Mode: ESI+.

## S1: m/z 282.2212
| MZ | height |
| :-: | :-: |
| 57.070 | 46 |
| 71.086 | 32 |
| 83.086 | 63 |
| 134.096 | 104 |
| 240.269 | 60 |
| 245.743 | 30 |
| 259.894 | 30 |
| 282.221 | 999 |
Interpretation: Likely DBDPA, CC(C)(C)c1ccc(Nc2ccc(C(C)(C)C)cc2)cc1 (C20H27N, [M+H]+). Class: Benzene and substituted derivatives. RT 8.2 min.
Possible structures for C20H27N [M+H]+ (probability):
- DBDPA, CC(C)(C)c1ccc(Nc2ccc(C(C)(C)C)cc2)cc1: 0.72
- something else: 0.28
Annotated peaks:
- m/z 282.221 C20H28N+ precursor
- m/z 134.096 C9H12N+ (loss of C11H16)
- m/z 83.086 C6H11+ (loss of C14H17N)
- m/z 71.086 C5H11+
- m/z 57.070 C4H9+

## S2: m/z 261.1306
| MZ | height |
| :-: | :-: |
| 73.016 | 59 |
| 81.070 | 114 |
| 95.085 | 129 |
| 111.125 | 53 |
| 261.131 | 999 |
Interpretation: Tentative composition C16H21OS+. A better scan would help confirm this. RT 8.2 min.
Annotated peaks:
- m/z 261.131 C16H21OS+ precursor
- m/z 95.085 C7H11+ (loss of C9H10OS)
- m/z 81.070 C6H9+ (loss of C10H12OS)

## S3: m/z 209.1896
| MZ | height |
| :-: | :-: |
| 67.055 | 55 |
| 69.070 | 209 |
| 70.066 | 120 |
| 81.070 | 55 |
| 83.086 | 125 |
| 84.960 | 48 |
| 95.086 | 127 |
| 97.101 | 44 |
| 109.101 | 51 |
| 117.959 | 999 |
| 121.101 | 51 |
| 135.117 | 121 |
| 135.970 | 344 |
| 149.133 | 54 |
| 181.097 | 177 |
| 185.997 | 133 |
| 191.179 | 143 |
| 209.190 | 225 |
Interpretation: Losses from the precursor: H2O to 191.179. Low-mass fragments fit 149.133 C11H17+, 135.117 C10H15+, 121.101 C9H13+, 109.101 C8H13+, 95.086 C7H11+, 83.086 C6H11+, 81.070 C6H9+, 69.070 C5H9+, 67.055 C5H7+. RT 8.4 min.

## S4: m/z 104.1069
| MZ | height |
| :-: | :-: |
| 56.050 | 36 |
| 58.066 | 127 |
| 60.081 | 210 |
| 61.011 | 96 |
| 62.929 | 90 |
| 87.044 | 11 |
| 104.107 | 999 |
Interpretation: Likely Choline, C[N+](C)(C)CCO (C5H14NO, [M]+). Class: Organonitrogen compounds. RT 8.4 min.
Possible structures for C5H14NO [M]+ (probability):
- Choline, C[N+](C)(C)CCO: 0.90
- something else: 0.10
Annotated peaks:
- m/z 104.107 C5H14NO+ precursor
- m/z 60.081 C3H10N+ protonated trimethylamine
- m/z 58.066 C3H8N+ dimethyliminium
- m/z 56.050 C3H6N+ (loss of C2H8O)

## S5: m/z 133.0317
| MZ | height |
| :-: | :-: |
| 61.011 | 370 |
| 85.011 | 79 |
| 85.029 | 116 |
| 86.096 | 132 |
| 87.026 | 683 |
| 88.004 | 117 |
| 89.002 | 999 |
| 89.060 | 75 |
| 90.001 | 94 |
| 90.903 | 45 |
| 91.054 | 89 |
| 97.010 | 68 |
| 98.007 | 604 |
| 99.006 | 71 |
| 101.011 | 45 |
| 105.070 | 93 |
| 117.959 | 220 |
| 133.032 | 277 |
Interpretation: Losses from the precursor: CH2O2 to 87.026, CH4S to 85.029. Low-mass fragments fit 85.029 C4H5O2+. RT 8.5 min.

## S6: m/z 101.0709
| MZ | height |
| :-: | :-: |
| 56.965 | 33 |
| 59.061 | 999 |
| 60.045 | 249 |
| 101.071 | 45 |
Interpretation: Ion C4H9N2O+, likely [M+H]+ of C4H8N2O; structure open. RT 8.6 min.
Possible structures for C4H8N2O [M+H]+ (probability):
- N-(1-aminoethenyl)acetamide, C=C(N)NC(C)=O: 0.19
- N-(methyliminomethyl)acetamide, CN=CNC(C)=O: 0.07
- something else: 0.74
Annotated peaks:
- m/z 101.071 C4H9N2O+ precursor
- m/z 60.045 C2H6NO+ (loss of C2H3N)
- m/z 59.061 C2H7N2+ (loss of C2H2O)

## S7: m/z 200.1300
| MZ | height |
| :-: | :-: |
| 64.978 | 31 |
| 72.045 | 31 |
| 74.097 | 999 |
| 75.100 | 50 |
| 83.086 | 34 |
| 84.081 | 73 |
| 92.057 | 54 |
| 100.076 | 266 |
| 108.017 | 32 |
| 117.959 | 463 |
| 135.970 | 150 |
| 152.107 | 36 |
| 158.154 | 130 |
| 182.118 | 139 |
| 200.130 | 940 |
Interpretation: Low-mass fragments fit 84.081 C5H10N+, 74.097 C4H12N+. RT 9.1 min.

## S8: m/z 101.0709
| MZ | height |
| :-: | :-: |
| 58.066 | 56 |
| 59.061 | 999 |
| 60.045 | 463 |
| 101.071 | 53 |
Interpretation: Tentative composition C4H9N2O+. RT 9.2 min.
Annotated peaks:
- m/z 101.071 C4H9N2O+ precursor
- m/z 60.045 C2H6NO+ (loss of C2H3N)
- m/z 59.061 C2H7N2+ (loss of C2H2O)
- m/z 58.066 C3H8N+ (loss of HNCO)

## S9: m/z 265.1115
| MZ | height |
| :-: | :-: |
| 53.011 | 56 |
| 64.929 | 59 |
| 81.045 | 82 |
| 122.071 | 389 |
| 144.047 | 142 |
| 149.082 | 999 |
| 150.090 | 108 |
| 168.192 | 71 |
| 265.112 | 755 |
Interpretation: Likely Thiamine, Cc1ncc(C[n+]2csc(CCO)c2C)c(N)n1 (C12H17N4OS, [M]+). Class: Diazines. RT 9.5 min.
Possible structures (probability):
- Thiamine, Cc1ncc(C[n+]2csc(CCO)c2C)c(N)n1 as [M]+: 0.79
- Cc1nc(N)cc(C[n+]2csc(CCO)c2C)n1 as [M]+: 0.07
- CC1=C(CCO)SC2Nc3nc(C)ncc3CN12 as [M+H]+: 0.04
- something else: 0.10
Annotated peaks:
- m/z 265.112 C12H17N4OS+ precursor
- m/z 150.090 C7H10N4+•
- m/z 149.082 C7H9N4+ (loss of C5H8OS)
- m/z 144.047 C6H10NOS+ (loss of C6H7N3)
- m/z 122.071 C6H8N3+ (loss of C6H9NOS)
- m/z 81.045 C4H5N2+ (loss of C8H12N2OS)

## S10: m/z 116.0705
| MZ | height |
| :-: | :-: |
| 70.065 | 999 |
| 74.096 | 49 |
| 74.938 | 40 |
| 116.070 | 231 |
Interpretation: Likely Proline, O=C(O)C1CCCN1 (C5H9NO2, [M+H]+). Class: Carboxylic acids and derivatives. RT 9.9 min.
Possible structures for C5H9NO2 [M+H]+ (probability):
- Proline, O=C(O)C1CCCN1: 0.79
- 2-(prop-1-enylamino)acetic acid, CC=CNCC(=O)O: 0.03
- something else: 0.18
Annotated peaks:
- m/z 116.070 C5H10NO2+ precursor
- m/z 70.065 C4H8N+ pyrrolinium (proline/pyrrolidine immonium)

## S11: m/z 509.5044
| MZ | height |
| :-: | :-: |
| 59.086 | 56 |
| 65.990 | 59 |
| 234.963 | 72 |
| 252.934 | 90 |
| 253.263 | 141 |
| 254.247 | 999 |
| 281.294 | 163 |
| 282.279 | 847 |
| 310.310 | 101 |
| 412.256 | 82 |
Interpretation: Ion C32H65N2O2+, likely [M+H]+ of C32H64N2O2; structure open. Class: Fatty Acyls. RT 10.5 min.
Possible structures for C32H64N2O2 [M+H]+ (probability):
- N-[2-(tetradecanoylamino)ethyl]hexadecanamide, CCCCCCCCCCCCCCCC(=O)NCCNC(=O)CCCCCCCCCCCCC: 0.50
- something else: 0.50
Annotated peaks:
- m/z 310.310 C20H40NO+ (loss of C12H25NO)
- m/z 282.279 C18H36NO+
- m/z 281.294 C18H37N2+
- m/z 254.247 C16H32NO+
- m/z 253.263 C16H33N2+
- m/z 59.086 C4H11+

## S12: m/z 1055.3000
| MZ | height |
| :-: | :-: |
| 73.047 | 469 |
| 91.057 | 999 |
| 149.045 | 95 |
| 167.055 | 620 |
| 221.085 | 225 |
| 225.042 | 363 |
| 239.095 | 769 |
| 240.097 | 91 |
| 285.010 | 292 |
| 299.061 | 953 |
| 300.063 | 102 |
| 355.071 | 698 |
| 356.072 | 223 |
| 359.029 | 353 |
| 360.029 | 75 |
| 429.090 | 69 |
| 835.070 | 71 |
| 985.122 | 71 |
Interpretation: Likely siloxane background ion. RT 11.4 min.

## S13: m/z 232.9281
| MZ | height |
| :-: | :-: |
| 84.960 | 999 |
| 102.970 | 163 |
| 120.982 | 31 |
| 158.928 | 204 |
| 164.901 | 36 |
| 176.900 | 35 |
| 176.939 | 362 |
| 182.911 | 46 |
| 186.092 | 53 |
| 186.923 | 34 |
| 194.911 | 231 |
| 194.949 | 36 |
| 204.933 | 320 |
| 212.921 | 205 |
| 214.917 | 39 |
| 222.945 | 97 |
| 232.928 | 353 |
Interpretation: Likely inorganic or metal-containing ion. RT 12.0 min.

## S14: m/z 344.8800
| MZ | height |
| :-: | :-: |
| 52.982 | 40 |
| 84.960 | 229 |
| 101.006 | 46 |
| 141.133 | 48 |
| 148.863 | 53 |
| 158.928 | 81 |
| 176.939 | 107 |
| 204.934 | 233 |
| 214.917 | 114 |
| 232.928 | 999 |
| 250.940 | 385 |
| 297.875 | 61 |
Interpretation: Likely inorganic or metal-containing ion. RT 12.0 min.

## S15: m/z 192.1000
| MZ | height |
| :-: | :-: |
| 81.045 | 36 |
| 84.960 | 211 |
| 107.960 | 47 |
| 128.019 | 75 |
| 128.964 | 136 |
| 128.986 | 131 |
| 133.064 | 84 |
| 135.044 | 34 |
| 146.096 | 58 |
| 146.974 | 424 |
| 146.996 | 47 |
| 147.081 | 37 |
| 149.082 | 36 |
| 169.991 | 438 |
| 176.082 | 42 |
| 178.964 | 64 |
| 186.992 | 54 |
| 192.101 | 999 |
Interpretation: Low-mass fragments fit 149.082 C7H9N4+, 146.096 C10H12N+. RT 12.0 min.

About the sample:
Source given for the study: C57BL/6N
Instrument: Q Exactive
Preparation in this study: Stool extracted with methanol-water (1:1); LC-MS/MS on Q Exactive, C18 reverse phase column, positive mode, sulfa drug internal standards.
Extract: methanol-water (1:1)
Time: post stress
Method: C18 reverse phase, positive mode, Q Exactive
Latitude and longitude as deposited: 42.06 N, 87.67 W
Material: control food
Data set: ONR Primary - Stool
